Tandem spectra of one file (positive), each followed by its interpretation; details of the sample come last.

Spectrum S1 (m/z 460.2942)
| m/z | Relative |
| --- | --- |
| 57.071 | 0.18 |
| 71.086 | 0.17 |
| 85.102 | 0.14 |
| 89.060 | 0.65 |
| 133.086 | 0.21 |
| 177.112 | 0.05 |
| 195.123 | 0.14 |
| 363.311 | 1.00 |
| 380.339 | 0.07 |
[M+NH4]+ of C20H42O8S; probably CCCCCCCCCCCCOCCOCCOCCOCCOS(=O)(=O)O or a near isomer. Likely class: Organic sulfuric acids and derivatives. Retention 340 s.
Peak formulas, by exact mass: 57.071 = C4H9+; 71.086 = C5H11+; 85.102 = C6H13+; 89.060 = C4H9O2+; 133.086 = C6H13O3+; 177.112 = C8H17O4+; 195.123 = C8H19O5+; 363.311 = C20H43O5+ (loss of H3NO3S)
Structure candidates for C20H42O8S [M+NH4]+, most likely first: CCCCCCCCCCCCOCCOCCOCCOCCOS(=O)(=O)O (74%); none of these (26%)

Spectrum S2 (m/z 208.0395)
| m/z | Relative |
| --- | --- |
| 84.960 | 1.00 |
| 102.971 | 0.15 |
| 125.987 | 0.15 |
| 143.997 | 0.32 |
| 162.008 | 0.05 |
Likely calcium adduct ion: CaC7H10N3O2+. Retention 341 s.

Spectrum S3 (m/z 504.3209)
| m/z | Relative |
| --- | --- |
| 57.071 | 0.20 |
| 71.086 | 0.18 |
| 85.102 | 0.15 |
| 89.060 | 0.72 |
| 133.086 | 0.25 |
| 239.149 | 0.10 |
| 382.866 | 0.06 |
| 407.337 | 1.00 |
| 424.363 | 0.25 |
[M+NH4]+ of C22H46O9S; probably C12-alkyl-5-ethoxy-sulfate, CCCCCCCCCCCCOCCOCCOCCOCCOCCOS(=O)(=O)O or a near isomer. Likely class: Organic sulfuric acids and derivatives. Retention 345 s.
Peak formulas, by exact mass: 57.071 = C4H9+; 71.086 = C5H11+; 85.102 = C6H13+; 89.060 = C4H9O2+; 133.086 = C6H13O3+; 239.149 = C10H23O6+; 407.337 = C22H47O6+ (loss of H3NO3S)
Structure candidates for C22H46O9S [M+NH4]+, most likely first: C12-alkyl-5-ethoxy-sulfate, CCCCCCCCCCCCOCCOCCOCCOCCOCCOS(=O)(=O)O (71%); none of these (29%)

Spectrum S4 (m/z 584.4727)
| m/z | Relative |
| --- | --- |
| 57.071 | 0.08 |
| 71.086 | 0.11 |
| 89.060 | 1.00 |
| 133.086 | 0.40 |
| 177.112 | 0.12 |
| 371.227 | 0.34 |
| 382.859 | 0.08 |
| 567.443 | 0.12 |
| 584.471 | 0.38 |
Tentatively CCCCCCCCCCCCCCOCCOCCOCCOCCOCCOCCOCCOCCO or a related isomer (C30H62O9, [M+NH4]+). Likely class: Organooxygen compounds. Retention 362 s.
Peak formulas, by exact mass: 57.071 = C4H9+; 71.086 = C5H11+; 89.060 = C4H9O2+; 133.086 = C6H13O3+; 177.112 = C8H17O4+; 371.227 = C16H35O9+; 584.471 = C30H66NO9+ (precursor)
Structure candidates for C30H62O9 [M+NH4]+, most likely first: CCCCCCCCCCCCCCOCCOCCOCCOCCOCCOCCOCCOCCO (58%); none of these (42%)

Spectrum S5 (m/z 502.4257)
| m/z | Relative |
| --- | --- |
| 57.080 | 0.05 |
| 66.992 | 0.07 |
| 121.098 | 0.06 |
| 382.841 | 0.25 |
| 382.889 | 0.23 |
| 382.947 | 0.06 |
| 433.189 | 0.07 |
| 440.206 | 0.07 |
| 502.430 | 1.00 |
Tentative composition C32H56NO3+. This ion alone may not settle the call. Retention 365 s.

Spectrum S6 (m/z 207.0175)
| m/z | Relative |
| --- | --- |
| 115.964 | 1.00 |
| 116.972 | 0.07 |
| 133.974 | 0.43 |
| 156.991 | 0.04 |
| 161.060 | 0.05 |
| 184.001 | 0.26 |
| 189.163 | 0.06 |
Reads as inorganic or metal-containing ion. This scan alone may not settle the call. Retention 365 s.

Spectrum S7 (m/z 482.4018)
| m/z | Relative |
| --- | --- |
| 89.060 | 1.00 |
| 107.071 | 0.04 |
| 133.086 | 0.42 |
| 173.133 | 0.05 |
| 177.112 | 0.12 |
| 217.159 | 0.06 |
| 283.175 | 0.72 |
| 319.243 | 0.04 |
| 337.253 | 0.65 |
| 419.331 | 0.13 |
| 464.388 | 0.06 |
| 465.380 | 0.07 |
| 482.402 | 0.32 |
Likely formula C25H52O7 ([M+NH4]+, ion C25H56NO7+). Retention 387 s.
Peak formulas, by exact mass: 107.071 = C4H11O3+; 173.133 = C13H17+; 217.159 = C15H21O+; 283.175 = C12H27O7+; 465.380 = C25H53O7+ (loss of NH3); 482.402 = C25H56NO7+ (precursor)
Structure candidates for C25H52O7 [M+NH4]+, most likely first: CCCCCCCCCCCCCOCCOCCOCCOCCOCCOCCO (13%); CCCCCCCCCCCC(C)OCCOCCOCCOCCOCCOCCO (in silico) (7%); none of these (80%)

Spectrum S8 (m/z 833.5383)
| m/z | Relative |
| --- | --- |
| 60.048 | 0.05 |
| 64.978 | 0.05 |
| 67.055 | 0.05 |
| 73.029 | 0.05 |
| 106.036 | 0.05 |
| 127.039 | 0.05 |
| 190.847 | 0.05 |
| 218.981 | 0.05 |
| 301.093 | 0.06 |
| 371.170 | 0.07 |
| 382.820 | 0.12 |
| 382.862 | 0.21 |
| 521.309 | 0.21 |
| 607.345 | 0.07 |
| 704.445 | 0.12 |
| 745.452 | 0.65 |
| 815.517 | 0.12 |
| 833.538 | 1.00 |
No formula scored well. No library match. Retention 413 s.

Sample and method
Source: Byttneria aspera
Mass spectrometer: Q Exactive
Method: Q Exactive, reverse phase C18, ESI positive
Material: leaves
Extract: ethyl acetate (100%)
Data set: sdiv ecometabolomics toydataset
